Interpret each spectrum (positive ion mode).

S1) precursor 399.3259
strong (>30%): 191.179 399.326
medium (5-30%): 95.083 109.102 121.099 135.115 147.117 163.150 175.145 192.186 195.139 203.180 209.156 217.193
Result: Tentative composition C27H43O2+. A better scan would help confirm this. Eluted at 6.6 min.

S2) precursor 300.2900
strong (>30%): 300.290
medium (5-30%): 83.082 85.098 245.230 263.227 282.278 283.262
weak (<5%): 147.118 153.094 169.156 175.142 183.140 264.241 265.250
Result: The ion is C18H38NO2+. Eluted at 6.6 min.

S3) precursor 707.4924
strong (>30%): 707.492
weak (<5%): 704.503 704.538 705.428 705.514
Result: Tentative composition C35H72NaO12+. This ion alone may not settle the call. Eluted at 6.6 min.

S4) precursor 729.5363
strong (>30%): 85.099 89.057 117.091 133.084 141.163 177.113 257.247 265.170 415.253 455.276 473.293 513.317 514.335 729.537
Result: Likely formula C37H76O13 ([M+H]+, ion C37H77O13+). Eluted at 6.6 min.

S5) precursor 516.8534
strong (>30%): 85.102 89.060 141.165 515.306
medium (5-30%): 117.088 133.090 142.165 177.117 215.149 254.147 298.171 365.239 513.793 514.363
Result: Small ions: 89.060 C4H9O2+, 85.102 C6H13+. Eluted at 6.5 min.

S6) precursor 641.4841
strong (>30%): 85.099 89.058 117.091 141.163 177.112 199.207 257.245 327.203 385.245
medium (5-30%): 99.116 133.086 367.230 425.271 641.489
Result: Tentative composition C33H69O11+. A better scan would help confirm this. Eluted at 6.6 min.

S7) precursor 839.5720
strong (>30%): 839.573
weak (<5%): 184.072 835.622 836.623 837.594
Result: Tentative composition C41H84NaO15+. This ion alone may not settle the call. Eluted at 6.6 min.

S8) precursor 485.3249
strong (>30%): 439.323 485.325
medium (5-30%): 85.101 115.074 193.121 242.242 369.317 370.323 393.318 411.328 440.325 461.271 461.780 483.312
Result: Tentative composition C30H45O5+. Eluted at 6.6 min.

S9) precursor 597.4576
strong (>30%): 85.100 [C6H13+] 89.057 117.091 [C6H13O2+] 133.085 [C6H13O3+] 141.163 [C10H21+] 142.167 177.111 [C8H17O4+] 199.206 [C13H27O+] 257.245 283.178 341.217 [C15H33O8+] 381.252
medium (5-30%): 200.207 265.161
Result: Likely CCCCCCCCCCOCC(C)OCC(C)OCC(C)OCCOCCOCCOCCOCCOCCO or a close isomer (C31H64O10, [M+H]+). Likely class: Organooxygen compounds. Eluted at 6.7 min.
Candidates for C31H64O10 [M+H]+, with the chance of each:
- 71% CCCCCCCCCCOCC(C)OCC(C)OCC(C)OCCOCCOCCOCCOCCOCCO
- 29% other

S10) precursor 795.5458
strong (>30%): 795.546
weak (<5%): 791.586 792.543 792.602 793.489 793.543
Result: Tentative composition C39H80NaO14+. This ion alone may not settle the call. Eluted at 6.6 min.

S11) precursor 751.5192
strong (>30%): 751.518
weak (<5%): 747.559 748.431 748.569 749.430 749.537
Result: The ion is C37H76NaO13+. This ion alone may not settle the call. Eluted at 6.6 min.

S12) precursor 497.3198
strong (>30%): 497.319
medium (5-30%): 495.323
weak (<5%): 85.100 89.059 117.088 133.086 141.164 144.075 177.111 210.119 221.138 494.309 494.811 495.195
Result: Small ions: 141.164 C10H21+, 133.086 C6H13O3+. Eluted at 6.5 min.

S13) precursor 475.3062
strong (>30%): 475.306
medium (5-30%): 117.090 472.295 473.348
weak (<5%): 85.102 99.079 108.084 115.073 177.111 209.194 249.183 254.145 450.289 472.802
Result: Tentative composition C28H43O6+. This spectrum alone may not be enough to confirm it. Eluted at 6.6 min.

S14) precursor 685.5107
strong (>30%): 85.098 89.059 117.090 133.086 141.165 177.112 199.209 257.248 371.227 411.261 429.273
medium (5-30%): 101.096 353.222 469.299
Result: Tentative composition C35H73O12+. A better scan would help confirm this. Eluted at 6.6 min.

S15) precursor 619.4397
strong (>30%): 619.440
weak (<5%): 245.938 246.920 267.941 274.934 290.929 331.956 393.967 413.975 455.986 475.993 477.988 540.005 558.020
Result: The ion is C31H64NaO10+. This ion alone may not settle the call. Eluted at 6.7 min.
